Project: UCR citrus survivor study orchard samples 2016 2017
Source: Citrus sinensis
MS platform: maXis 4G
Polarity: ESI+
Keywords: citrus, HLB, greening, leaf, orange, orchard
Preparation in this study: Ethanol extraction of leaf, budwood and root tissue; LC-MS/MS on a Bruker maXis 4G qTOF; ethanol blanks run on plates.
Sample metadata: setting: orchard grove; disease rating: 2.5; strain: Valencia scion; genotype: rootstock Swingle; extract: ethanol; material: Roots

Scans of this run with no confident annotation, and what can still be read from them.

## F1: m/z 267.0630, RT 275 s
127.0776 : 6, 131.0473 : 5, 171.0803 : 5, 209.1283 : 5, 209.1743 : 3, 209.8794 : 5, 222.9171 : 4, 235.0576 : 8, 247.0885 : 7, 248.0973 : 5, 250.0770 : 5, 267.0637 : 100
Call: Best ion formula, uncertain: C14H12NaO4+. This ion alone may not settle the call.

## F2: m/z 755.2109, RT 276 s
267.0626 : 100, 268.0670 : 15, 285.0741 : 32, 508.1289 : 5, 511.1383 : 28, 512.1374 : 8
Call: Candidate ion formulas, none certain: C32H39N2O19+ (score 0.10, explains 90%).

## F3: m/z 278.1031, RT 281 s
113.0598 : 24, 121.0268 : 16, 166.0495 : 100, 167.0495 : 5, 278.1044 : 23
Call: Best ion formula, uncertain: C14H16NO5+. This scan alone may not settle the call. Estimated probability 0.82.
Assigned peaks: 113.0598 C6H9O2+ | 166.0495 C8H8NO3+ | 167.0495 C12H7O+ | 278.1044 C14H16NO5+ precursor

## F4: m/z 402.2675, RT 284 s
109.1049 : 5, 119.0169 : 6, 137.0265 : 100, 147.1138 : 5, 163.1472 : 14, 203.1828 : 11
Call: Candidate ion formulas, none certain: C21H40NO4S+ (score 0.51, explains 66%). If right, neutral C21H39NO4S, [M+H]+. If C21H40NO4S+: fragment formulas: 203.1828 C12H27S+, 163.1472 C12H19+, 137.0265 C4H9O3S+, 119.0169 C4H7O2S+.

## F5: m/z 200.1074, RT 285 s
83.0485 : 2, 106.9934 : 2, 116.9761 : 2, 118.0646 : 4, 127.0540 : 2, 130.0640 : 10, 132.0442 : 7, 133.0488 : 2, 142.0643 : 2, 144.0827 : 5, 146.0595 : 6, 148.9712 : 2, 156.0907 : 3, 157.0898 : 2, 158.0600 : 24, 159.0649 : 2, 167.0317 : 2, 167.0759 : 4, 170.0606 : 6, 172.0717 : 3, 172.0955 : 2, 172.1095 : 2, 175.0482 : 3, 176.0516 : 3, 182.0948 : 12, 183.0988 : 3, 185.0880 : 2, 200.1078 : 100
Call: Ion formula C13H14NO+; adduct and structure open. This scan alone may not settle the call. Estimated probability 0.97.
Possible structures for C13H13NO [M+H]+ (probability): 12% 1,2,3,4-Tetrahydro-acridin-9-ol, Oc1c2c(nc3ccccc13)CCCC2 | 4% 3-(3'-Methyl-2'-butenylidene)-2-indolinone, CC(C)=CC=C1C(=O)Nc2ccccc21 | 84% other
Assigned peaks: 83.0485 C5H7O+ | 118.0646 C8H8N+ (loss of C5H6O) | 127.0540 C10H7+ (loss of C3H7NO) | 130.0640 C9H8N+ (loss of C4H6O) | 132.0442 C8H6NO+ (loss of C5H8) | 142.0643 C10H8N+ (loss of C3H6O) | 146.0595 C9H8NO+ (loss of C4H6) | 158.0600 C10H8NO+ (loss of C3H6) | 170.0606 C11H8NO+ (loss of C2H6) | 200.1078 C13H14NO+ precursor

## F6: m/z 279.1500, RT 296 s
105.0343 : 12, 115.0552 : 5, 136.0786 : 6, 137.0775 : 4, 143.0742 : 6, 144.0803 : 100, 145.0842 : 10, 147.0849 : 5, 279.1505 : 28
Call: [M+H]+ of C18H18N2O; best candidate, uncertain: N-[2-(1H-indol-3-yl)ethyl]-N-methylbenzamide, CN(CCc1c[nH]c2ccccc12)C(=O)c1ccccc1. Estimated probability 0.64.
Possible structures for C18H18N2O [M+H]+ (probability): 64% N-[2-(1H-indol-3-yl)ethyl]-N-methylbenzamide, CN(CCc1c[nH]c2ccccc12)C(=O)c1ccccc1 | 36% other
Assigned peaks: 105.0343 C7H5O+ | 115.0552 C9H7+ | 144.0803 C10H10N+ | 279.1505 C18H19N2O+ precursor

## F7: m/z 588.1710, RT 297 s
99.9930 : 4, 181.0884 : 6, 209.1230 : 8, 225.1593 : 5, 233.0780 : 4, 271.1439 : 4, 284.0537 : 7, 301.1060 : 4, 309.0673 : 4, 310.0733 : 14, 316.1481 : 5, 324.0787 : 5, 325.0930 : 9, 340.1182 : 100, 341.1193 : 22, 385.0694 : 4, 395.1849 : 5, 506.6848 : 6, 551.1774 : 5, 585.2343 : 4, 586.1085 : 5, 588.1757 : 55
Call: Best ion formula, uncertain: C28H30NO13+. Estimated probability 0.58.
Assigned peaks: 301.1060 C17H17O5+ | 309.0673 C7H17O13+ | 310.0733 C17H12NO5+ | 324.0787 C7H18NO13+ | 325.0930 C15H17O8+ | 340.1182 C19H18NO5+ | 395.1849 C24H27O5+ | 588.1757 C28H30NO13+ precursor

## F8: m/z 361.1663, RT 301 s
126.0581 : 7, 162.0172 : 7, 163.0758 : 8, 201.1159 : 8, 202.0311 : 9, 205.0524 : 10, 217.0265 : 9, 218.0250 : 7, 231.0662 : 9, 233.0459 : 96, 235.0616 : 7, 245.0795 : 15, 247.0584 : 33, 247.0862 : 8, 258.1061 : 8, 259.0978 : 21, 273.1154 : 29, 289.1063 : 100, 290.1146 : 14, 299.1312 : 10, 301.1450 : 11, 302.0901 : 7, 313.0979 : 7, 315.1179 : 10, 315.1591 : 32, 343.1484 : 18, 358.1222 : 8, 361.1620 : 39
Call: Ion C20H25O6+, likely [M+H]+ of C20H24O6; structure open. Estimated probability 0.70.
Assigned peaks: 163.0758 C10H11O2+ | 231.0662 C13H11O4+ | 233.0459 C12H9O5+ | 235.0616 C12H11O5+ | 245.0795 C14H13O4+ | 247.0584 C13H11O5+ | 259.0978 C15H15O4+ | 289.1063 C16H17O5+ (loss of C4H8O) | 301.1450 C18H21O4+ (loss of C2H4O2) | 315.1591 C19H23O4+ (loss of CH2O2) | 361.1620 C20H25O6+ precursor

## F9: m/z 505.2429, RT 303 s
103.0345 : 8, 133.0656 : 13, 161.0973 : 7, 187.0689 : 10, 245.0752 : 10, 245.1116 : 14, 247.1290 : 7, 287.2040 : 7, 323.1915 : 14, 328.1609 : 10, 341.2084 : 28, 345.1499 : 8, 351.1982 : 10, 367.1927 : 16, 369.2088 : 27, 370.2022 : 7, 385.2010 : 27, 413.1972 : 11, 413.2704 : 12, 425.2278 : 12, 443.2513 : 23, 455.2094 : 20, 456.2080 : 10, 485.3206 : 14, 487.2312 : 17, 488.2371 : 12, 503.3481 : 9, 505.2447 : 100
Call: Best ion formula, uncertain: C27H37O9+.

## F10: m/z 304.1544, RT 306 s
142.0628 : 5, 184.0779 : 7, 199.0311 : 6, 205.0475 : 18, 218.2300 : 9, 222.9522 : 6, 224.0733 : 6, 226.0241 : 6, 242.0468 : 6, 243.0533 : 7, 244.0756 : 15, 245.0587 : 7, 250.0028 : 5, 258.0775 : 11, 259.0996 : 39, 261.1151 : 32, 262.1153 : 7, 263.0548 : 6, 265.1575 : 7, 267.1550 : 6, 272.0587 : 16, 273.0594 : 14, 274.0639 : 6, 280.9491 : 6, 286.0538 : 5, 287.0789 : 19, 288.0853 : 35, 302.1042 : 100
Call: Best ion formula, uncertain: C17H22NO4+. This scan alone may not settle the call. Much of the strong signal is not assigned to this ion.

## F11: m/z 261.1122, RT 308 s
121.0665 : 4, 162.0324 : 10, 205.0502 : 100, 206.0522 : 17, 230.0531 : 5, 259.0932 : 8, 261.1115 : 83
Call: Ion C15H17O4+, likely [M+H]+ of C15H16O4; structure open. This scan alone may not settle the call. Estimated probability 0.77.
Assigned peaks: 205.0502 C11H9O4+ (loss of C4H8) | 261.1115 C15H17O4+ precursor

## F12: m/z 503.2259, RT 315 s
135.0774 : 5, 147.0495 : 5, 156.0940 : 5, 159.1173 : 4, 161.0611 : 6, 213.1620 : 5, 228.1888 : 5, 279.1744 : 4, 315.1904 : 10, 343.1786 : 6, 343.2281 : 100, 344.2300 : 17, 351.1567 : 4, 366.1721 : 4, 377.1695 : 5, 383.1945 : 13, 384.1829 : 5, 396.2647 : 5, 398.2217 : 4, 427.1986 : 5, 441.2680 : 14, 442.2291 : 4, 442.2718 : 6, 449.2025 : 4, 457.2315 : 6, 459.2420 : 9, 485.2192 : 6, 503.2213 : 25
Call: Best ion formula, uncertain: C27H35O9+. This scan alone may not settle the call. Estimated probability 0.82.
Possible structures for C27H34O9 [M+H]+ (probability): 8% Cyclocalamin, COC(=O)CC1OC(C)(C)C2C(=O)C(O)C3(C)C(CCC4(C)C(c5ccoc5)OC(=O)C5OC543)C12C | 5% Isocyclocalamin, COC(=O)CC1OC(C)(C)C2C(O)C(=O)C3(C)C(CCC4(C)C(c5ccoc5)OC(=O)C5OC543)C12C | 4% COC(=O)CC1OC(C)(C)C2CC(=O)C3(C)C(C(O)CC4(C)C(c5ccoc5)OC(=O)C5OC543)C12C | 83% other
Assigned peaks: 159.1173 C12H15+ | 161.0611 C10H9O2+ | 279.1744 C20H23O+ | 343.1786 C17H27O7+ | 343.2281 C22H31O3+ | 351.1567 C22H23O4+ | 427.1986 C21H31O9+ (loss of C6H4) | 459.2420 C26H35O7+ (loss of CO2) | 485.2192 C27H33O8+ (loss of H2O)

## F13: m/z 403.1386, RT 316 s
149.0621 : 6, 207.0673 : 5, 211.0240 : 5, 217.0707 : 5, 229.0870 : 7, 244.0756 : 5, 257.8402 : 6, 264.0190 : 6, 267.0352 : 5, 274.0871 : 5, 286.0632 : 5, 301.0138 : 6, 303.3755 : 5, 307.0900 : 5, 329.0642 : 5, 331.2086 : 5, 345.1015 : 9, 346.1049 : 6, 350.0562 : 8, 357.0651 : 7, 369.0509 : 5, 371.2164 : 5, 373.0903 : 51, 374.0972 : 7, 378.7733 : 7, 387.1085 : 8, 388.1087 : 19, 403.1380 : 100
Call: Best ion formula, uncertain: C21H23O8+.

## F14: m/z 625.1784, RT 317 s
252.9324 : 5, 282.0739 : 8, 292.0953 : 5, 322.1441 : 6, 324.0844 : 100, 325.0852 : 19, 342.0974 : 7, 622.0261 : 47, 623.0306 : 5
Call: Ion formula C32H30N2NaO10+; adduct and structure open. This scan alone may not settle the call. Estimated probability 0.96.
Assigned peaks: 282.0739 C14H13NNaO4+

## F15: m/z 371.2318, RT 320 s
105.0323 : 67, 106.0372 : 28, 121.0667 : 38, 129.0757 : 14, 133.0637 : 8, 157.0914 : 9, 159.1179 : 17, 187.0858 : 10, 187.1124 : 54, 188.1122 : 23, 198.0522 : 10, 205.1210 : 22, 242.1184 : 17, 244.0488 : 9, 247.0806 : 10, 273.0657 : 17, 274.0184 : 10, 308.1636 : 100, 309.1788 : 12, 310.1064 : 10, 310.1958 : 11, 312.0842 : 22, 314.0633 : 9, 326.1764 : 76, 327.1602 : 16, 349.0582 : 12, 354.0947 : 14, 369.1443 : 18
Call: Best ion formula, uncertain: C22H31N2O3+. This scan alone may not settle the call. Estimated probability 0.80.
Assigned peaks: 105.0323 C7H5O+ | 133.0637 C9H9O+ | 159.1179 C12H15+ | 187.0858 C11H11N2O+ | 187.1124 C13H15O+ | 205.1210 C13H17O2+ | 242.1184 C15H16NO2+ | 308.1636 C20H22NO2+ (loss of C2H9NO) | 326.1764 C20H24NO3+ (loss of C2H7N)
